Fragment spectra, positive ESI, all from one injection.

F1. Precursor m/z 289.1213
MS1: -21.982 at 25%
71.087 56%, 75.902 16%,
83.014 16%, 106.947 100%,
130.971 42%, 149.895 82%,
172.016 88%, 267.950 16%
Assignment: Fragments with one fitting formula: 83.014 C4H3O2+, 71.087 C5H11+. RT 1539 s. Collision energy 20.

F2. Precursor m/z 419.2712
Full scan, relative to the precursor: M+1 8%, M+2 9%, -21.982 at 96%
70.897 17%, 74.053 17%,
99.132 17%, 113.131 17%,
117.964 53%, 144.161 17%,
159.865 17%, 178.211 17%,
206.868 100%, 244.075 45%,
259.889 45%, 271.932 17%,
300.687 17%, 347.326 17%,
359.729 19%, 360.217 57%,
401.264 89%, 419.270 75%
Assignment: Mass differences fit H2O to 401.264. Fragments with one fitting formula: 113.131 C8H17+. RT 1552 s. Collision energy 20.

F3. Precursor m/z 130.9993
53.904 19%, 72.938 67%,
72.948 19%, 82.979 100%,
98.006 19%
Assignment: Likely inorganic or metal-containing ion. RT 1542 s. Collision energy 20.

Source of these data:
Organism or sample type: Homo sapiens
Acquired on: Bruker TIMS tof MS
Extract: FASP filtrate
Material: urine
This injection: sample source: Urine; chromatography: Reversed phase; Bruker Intensity Solo 1.8 C18-2 (2.1 × 100 mm 1.8 μm 90 Å); factor: Metabolite peak Area
Study: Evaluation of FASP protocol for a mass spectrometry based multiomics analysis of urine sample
